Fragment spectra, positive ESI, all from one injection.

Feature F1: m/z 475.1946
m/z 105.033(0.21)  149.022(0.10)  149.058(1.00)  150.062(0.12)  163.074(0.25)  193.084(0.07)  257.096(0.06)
C25H31O9+; most likely C25H30O9 as [M+H]+. No structure assigned. Likely class: Benzene and substituted derivatives. This ion alone may not settle the call. Estimated probability 0.86. RT = 341 s.
Annotated peaks: 105.033 C7H5O+; 149.022 C8H5O3+; 149.058 C9H9O2+; 163.074 C10H11O2+; 193.084 C11H13O3+; 257.096 C19H13O+

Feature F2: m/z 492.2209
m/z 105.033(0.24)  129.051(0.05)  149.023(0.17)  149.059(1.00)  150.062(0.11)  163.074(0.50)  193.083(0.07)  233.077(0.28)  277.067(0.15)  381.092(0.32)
C25H34NO9+; most likely C25H30O9 as [M+NH4]+. No structure assigned. Likely class: Benzene and substituted derivatives. This ion alone may not settle the call. Estimated probability 0.85. RT = 342 s.
Annotated peaks: 105.033 C7H5O+; 149.023 C8H5O3+; 149.059 C9H9O2+; 163.074 C10H11O2+

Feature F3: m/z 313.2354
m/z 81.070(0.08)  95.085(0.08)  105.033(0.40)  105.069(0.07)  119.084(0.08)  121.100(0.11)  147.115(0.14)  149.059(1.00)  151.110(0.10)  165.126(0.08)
Best ion formula, uncertain: C18H33O4+. This scan alone may not settle the call. Estimated probability 0.89. RT = 343 s.
Annotated peaks: 81.070 C6H9+; 95.085 C7H11+; 105.033 C7H5O+; 105.069 C8H9+; 119.084 C9H11+; 121.100 C9H13+; 147.115 C11H15+; 149.059 C9H9O2+; 151.110 C10H15O+; 165.126 C11H17O+

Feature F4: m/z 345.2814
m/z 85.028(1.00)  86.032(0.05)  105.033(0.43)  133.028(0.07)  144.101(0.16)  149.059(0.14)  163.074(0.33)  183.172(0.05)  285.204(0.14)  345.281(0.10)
Best ion formula, uncertain: C19H38NO4+. The selected precursor is its M+1 isotope peak. Estimated probability 0.56. RT = 343 s

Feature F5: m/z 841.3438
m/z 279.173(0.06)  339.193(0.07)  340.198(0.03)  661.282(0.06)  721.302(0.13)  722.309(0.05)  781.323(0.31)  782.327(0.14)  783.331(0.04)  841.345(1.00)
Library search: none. No confident formula. Neutral losses: C2H4O2 to 781.323, C6H12O6 to 661.282. RT = 343 s

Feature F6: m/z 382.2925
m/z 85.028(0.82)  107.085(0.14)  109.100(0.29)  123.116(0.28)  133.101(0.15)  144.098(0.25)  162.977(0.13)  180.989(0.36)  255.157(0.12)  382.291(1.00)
Composition C22H40NO4+; not identified further. This scan alone may not settle the call. Estimated probability 0.93. RT = 344 s.
Annotated peaks: 85.028 C4H5O2+; 107.085 C8H11+; 109.100 C8H13+; 123.116 C9H15+; 133.101 C10H13+; 255.157 C14H23O4+; 382.291 C22H40NO4+ precursor

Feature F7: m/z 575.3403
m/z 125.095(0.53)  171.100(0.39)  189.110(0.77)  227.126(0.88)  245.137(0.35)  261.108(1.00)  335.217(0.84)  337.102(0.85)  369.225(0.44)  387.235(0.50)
Best ion formula, uncertain: C29H51O11+. Estimated probability 0.72. RT = 344 s.
Annotated peaks: 125.095 C8H13O+; 171.100 C9H15O3+; 189.110 C9H17O4+; 227.126 C12H19O4+; 245.137 C12H21O5+; 369.225 C20H33O6+; 387.235 C20H35O7+

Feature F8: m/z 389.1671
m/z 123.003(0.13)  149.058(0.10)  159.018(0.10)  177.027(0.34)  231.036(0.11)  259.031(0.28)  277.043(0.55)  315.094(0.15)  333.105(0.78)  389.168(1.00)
C16H31NaO7P+; most likely C16H31O7P as [M+Na]+. No structure assigned. This scan alone may not settle the call. Estimated probability 0.79. RT = 346 s.
Annotated peaks: 149.058 C7H10NaO2+; 159.018 C4H9NaO3P+; 177.027 C4H11NaO4P+; 259.031 C8H13NaO6P+; 277.043 C8H15NaO7P+; 315.094 C12H21NaO6P+; 333.105 C12H23NaO7P+; 389.168 C16H31NaO7P+ precursor

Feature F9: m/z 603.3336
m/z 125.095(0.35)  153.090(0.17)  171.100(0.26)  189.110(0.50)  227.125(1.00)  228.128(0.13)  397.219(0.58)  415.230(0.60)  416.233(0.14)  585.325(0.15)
Best ion formula, uncertain: C30H51O12+. This ion alone may not settle the call. Estimated probability 0.89. RT = 349 s.
Annotated peaks: 125.095 C8H13O+; 153.090 C9H13O2+; 171.100 C9H15O3+; 189.110 C9H17O4+; 227.125 C12H19O4+; 397.219 C21H33O7+; 415.230 C21H35O8+; 585.325 C30H49O11+

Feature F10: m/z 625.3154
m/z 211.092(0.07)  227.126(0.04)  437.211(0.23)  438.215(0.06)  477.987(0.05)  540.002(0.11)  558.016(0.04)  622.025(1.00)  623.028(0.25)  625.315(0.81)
Best ion formula, uncertain: C30H50NaO12+. This scan alone may not settle the call. Some main peaks are unassigned, so the spectrum may be mixed. RT = 349 s

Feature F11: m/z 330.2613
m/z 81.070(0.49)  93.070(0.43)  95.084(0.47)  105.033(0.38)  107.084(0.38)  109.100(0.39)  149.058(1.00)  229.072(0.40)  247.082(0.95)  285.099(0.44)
C18H36NO4+; most likely C18H32O4 as [M+NH4]+. No structure assigned. Estimated probability 0.71. RT = 351 s.
Annotated peaks: 81.070 C6H9+; 93.070 C7H9+; 95.084 C7H11+; 105.033 C7H5O+; 107.084 C8H11+; 109.100 C8H13+; 149.058 C9H9O2+

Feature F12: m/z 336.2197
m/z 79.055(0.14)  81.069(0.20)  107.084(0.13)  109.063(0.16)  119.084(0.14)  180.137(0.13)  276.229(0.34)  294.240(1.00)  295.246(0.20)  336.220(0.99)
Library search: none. No confident formula. Small ions: 79.055 C6H7+. RT = 351 s

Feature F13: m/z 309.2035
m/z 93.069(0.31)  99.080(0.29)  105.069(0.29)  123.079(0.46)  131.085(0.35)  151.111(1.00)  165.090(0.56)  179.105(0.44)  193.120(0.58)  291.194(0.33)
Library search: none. Tentative formulas, best first: C18H29O4+ 0.70; C16H30NaO4+ 0.13; C13H29N2O6+ 0.08. If C18H29O4+: fragments: 291.194 C18H27O3+, 193.120 C12H17O2+, 179.105 C11H15O2+, 165.090 C10H13O2+, 151.111 C10H15O+, 131.085 C10H11+, 123.079 C8H11O+, 105.069 C8H9+, 99.080 C6H11O+, 93.069 C7H9+. Neutral losses: H2O to 291.194. RT = 355 s

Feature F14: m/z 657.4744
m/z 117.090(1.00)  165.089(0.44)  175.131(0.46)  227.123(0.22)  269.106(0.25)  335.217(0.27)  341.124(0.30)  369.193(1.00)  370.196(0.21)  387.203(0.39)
Best ion formula, uncertain: C33H69O12+. This spectrum alone may not be enough to confirm it. RT = 356 s

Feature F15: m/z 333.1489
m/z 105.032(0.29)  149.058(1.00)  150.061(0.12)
[M+NH4]+ of C18H18O5; best candidate, uncertain: Diethylene glycol dibenzoate, O=C(OCCOCCOC(=O)c1ccccc1)c1ccccc1. The selected precursor is its M+1 isotope peak. Estimated probability 0.62. RT = 359 s

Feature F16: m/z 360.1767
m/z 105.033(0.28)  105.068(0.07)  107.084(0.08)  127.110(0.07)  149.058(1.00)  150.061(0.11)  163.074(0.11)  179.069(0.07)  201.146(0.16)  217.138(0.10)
Best ion formula, uncertain: C20H26NO5+. This scan alone may not settle the call. Some main peaks are unassigned, so the spectrum may be mixed. RT = 360 s

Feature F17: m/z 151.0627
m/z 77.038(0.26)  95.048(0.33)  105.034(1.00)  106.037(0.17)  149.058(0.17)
C6H7N4O+; most likely C6H6N4O as [M+H]+. No structure assigned. This scan alone may not settle the call. Estimated probability 0.81. RT = 361 s

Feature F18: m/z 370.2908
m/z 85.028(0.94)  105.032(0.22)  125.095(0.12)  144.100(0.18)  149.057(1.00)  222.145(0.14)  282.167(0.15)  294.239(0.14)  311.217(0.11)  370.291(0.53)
Best ion formula, uncertain: C21H40NO4+. This scan alone may not settle the call. RT = 363 s

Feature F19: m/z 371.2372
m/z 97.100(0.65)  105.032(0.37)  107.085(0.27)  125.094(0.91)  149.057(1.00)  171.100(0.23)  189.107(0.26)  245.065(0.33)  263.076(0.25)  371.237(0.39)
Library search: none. No confident formula. Small ions: 97.100 C7H13+. RT = 369 s

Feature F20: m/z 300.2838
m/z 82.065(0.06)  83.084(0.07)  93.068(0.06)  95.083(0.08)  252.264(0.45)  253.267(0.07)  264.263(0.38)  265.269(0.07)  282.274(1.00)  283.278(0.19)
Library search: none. No confident formula. Neutral losses: H2O to 282.274, 2 H2O to 264.263. Small ions: 83.084 C6H11+. RT = 377 s

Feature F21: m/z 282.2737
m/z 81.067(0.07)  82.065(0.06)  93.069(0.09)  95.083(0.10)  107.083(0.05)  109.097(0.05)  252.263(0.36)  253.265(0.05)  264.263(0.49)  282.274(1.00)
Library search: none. No confident formula. Neutral losses: H2O to 264.263, CH2O to 252.263. RT = 377 s

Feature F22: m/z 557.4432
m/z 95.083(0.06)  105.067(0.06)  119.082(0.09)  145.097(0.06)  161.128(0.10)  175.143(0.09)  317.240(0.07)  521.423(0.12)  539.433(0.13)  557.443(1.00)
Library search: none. No confident formula. Neutral losses: H2O to 539.433, 2 H2O to 521.423. RT = 394 s

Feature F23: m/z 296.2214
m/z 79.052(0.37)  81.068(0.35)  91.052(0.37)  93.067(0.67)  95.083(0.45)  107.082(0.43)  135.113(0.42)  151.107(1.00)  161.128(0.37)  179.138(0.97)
Composition C17H30NO3+; not identified further. Some main peaks are unassigned, so the spectrum may be mixed. RT = 403 s

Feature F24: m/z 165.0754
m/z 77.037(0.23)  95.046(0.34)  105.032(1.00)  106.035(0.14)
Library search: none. Tentative formulas, best first: C7H9N4O+ 0.26. RT = 405 s

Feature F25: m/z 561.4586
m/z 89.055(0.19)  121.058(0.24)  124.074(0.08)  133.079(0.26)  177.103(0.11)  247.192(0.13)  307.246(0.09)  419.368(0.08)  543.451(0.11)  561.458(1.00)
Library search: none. No confident formula. Neutral losses: H2O to 543.451. RT = 412 s

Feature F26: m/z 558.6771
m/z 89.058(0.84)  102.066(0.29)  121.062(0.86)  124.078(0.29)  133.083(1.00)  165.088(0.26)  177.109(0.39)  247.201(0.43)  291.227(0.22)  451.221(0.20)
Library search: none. No confident formula. Small ions: 89.058 C4H9O2+. Commonly read as 89.058 (polyethylene glycol unit), though other structures fit. RT = 414 s

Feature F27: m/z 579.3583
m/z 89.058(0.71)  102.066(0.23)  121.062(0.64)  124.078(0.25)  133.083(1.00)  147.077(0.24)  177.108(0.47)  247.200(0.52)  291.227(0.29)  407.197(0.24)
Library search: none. No confident formula. Small ions: 89.058 C4H9O2+. Commonly read as 89.058 (polyethylene glycol unit), though other structures fit. RT = 414 s

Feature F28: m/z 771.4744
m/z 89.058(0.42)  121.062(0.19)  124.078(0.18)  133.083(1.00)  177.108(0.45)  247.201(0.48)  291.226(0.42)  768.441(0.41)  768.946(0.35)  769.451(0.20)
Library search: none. No confident formula. Small ions: 89.058 C4H9O2+. Commonly read as 89.058 (polyethylene glycol unit), though other structures fit. RT = 414 s

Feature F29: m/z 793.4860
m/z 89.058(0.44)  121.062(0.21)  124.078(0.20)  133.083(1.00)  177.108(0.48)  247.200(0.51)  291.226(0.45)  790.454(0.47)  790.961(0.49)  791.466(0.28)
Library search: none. No confident formula. Small ions: 89.058 C4H9O2+. Commonly read as 89.058 (polyethylene glycol unit), though other structures fit. RT = 415 s

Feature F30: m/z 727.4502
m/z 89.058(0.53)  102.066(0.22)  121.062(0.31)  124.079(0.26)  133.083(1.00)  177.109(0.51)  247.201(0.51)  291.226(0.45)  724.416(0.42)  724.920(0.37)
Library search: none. No confident formula. Small ions: 89.058 C4H9O2+. Commonly read as 89.058 (polyethylene glycol unit), though other structures fit. RT = 415 s

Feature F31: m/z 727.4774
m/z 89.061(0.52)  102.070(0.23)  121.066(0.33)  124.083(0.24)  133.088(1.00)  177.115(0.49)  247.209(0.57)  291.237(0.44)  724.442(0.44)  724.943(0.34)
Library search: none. No confident formula. Small ions: 89.061 C4H9O2+. Commonly read as 89.061 (polyethylene glycol unit), though other structures fit. RT = 415 s

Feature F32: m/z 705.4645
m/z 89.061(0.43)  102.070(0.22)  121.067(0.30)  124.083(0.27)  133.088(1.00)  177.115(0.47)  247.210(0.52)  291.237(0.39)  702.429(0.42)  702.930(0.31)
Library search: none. No confident formula. Small ions: 89.061 C4H9O2+. Commonly read as 89.061 (polyethylene glycol unit), though other structures fit. RT = 416 s

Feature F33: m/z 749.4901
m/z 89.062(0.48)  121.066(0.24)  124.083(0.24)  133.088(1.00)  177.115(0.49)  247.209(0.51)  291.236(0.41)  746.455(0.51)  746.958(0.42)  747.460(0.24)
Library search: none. No confident formula. Small ions: 89.062 C4H9O2+. Commonly read as 89.062 (polyethylene glycol unit), though other structures fit. RT = 416 s

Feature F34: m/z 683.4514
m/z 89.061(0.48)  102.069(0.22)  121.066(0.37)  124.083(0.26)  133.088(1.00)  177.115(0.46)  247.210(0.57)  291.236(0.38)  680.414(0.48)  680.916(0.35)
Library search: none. No confident formula. Small ions: 89.061 C4H9O2+. Commonly read as 89.061 (polyethylene glycol unit), though other structures fit. RT = 416 s

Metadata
Sample origin: Homo sapiens
Instrument: maXis
Preparation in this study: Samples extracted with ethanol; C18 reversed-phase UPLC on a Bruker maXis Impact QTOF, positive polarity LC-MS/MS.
Clinical group: healthy late preterm infant
Method: C18 RP-UPLC maXis Impact positive mode
Material: feces
Keywords: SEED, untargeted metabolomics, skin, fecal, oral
